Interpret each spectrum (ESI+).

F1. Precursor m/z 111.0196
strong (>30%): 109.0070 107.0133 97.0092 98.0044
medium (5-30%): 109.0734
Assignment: Tentative composition C2H8O3P+. A better scan would help confirm this. Much of the strong signal is not assigned to this ion. Eluted at 8.1 min.

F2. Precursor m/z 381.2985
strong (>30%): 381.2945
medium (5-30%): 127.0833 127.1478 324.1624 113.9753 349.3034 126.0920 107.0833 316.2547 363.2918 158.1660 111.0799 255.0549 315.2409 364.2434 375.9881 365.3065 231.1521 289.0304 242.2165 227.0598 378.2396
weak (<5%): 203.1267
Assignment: The ion is C21H42NaO4+. This ion alone may not settle the call. Eluted at 8.1 min.

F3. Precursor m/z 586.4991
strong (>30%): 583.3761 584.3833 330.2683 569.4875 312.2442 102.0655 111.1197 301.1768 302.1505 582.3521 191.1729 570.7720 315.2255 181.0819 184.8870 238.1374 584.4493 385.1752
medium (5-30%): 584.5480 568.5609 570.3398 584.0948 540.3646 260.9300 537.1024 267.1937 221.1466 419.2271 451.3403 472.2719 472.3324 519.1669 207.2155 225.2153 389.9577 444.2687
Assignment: Tentative composition C34H68NO6+. A better scan would help confirm this. Much of the strong signal is not assigned to this ion. Eluted at 8.1 min.

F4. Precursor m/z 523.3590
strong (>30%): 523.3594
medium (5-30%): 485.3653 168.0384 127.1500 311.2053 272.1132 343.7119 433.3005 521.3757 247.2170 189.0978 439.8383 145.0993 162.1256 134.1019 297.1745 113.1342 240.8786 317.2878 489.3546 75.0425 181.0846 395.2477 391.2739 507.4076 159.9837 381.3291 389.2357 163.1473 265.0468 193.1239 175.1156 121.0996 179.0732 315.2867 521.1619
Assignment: Tentative composition C28H52NaO7+. This ion alone may not settle the call. Eluted at 8.1 min.

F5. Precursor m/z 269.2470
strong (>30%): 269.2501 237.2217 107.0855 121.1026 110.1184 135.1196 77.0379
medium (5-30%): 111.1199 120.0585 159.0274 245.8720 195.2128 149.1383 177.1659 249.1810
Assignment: Losses from the precursor: CH4O to 237.2217. Eluted at 8.4 min.

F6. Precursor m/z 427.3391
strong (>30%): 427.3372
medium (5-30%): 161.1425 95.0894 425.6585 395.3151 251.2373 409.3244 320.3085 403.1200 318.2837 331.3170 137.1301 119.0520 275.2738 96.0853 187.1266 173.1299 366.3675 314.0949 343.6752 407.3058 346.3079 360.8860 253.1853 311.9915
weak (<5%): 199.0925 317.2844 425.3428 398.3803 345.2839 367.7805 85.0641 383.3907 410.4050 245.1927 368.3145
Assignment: Tentative composition C23H48NaO5+. This ion alone may not settle the call. Eluted at 8.0 min.

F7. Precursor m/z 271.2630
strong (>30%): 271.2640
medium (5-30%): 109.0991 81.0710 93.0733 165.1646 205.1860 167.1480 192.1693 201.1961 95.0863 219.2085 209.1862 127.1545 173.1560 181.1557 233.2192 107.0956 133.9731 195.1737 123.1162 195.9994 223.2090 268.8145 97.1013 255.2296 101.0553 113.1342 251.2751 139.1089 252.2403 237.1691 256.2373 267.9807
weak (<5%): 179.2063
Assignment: Tentative composition C17H35O2+. Much of the strong signal is not assigned to this ion. Eluted at 8.1 min.

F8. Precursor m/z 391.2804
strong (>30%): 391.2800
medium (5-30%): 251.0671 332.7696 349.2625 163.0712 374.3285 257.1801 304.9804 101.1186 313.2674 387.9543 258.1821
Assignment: Tentative composition C22H40NaO4+. This ion alone may not settle the call. Much of the strong signal is not assigned to this ion. Eluted at 8.1 min.

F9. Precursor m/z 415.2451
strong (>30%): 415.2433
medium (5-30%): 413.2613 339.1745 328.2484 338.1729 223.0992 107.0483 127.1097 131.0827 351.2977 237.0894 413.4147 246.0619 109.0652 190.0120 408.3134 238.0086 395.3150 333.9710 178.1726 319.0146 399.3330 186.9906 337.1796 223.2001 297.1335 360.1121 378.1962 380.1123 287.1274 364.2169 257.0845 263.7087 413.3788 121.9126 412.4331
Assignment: Tentative composition C23H36NaO5+. This ion alone may not settle the call. Much of the strong signal is not assigned to this ion. Eluted at 8.0 min.

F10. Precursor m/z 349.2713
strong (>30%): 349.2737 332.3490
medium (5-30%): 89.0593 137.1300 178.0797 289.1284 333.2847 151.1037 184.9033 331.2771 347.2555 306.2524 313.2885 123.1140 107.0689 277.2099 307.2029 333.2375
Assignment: Tentative composition C20H38NaO3+. This ion alone may not settle the call. Eluted at 8.1 min.

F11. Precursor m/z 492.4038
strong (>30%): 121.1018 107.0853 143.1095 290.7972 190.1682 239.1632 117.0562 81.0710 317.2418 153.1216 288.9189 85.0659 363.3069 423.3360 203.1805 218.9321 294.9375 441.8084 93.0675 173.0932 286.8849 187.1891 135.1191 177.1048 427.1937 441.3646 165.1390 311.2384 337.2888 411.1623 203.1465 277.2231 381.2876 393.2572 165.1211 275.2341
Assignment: Tentative composition C30H54NO4+. Much of the strong signal is not assigned to this ion. Eluted at 8.2 min.

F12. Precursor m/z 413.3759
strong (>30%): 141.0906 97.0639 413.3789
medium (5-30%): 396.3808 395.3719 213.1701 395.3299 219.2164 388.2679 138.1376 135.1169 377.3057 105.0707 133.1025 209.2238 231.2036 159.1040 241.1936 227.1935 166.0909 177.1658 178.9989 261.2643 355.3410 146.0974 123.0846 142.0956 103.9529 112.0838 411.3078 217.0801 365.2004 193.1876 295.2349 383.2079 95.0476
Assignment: Tentative composition C29H49O+. A better scan would help confirm this. Much of the strong signal is not assigned to this ion. Eluted at 8.2 min.

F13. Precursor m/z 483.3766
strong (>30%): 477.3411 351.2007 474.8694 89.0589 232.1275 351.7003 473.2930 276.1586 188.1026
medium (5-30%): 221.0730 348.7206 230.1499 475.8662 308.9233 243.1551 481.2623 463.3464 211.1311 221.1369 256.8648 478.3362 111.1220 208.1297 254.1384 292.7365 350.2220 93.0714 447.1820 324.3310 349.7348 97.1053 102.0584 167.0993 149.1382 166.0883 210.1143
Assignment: Small ions: 149.1382 C5H17N4O+, 89.0589 C4H9O2+. Often a marker: 89.0589 (polyethylene glycol unit); isomers are possible. Eluted at 8.7 min.

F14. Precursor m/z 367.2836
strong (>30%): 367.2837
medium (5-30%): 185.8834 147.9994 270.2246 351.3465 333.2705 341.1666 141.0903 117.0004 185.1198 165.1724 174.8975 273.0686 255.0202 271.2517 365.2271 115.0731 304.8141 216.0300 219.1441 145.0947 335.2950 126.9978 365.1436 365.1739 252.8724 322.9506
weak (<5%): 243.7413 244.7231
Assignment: Tentative composition C20H40NaO4+. This ion alone may not settle the call. Much of the strong signal is not assigned to this ion. Eluted at 8.0 min.

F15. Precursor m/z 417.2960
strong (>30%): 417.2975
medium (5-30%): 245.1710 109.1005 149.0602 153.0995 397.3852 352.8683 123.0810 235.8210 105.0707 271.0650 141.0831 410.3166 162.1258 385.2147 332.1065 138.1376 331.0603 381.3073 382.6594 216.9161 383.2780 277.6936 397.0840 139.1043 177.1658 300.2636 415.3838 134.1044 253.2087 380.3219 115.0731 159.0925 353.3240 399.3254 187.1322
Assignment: Tentative composition C24H42NaO4+. This ion alone may not settle the call. Eluted at 8.2 min.

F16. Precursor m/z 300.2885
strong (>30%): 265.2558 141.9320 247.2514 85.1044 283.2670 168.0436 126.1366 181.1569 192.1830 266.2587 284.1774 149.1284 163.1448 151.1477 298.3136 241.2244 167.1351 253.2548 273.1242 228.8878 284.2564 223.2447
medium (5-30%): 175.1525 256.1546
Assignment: Tentative composition C18H38NO2+. Much of the strong signal is not assigned to this ion. Eluted at 8.0 min.

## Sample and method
Organism or sample type: Homo sapiens
Mass spectrometer: maXis
This injection: treatment: personal products resumed; material: skin swab, Face; time: week 8.5; method: C18 positive ESI, maXis Q-TOF; clinical group: healthy
Project: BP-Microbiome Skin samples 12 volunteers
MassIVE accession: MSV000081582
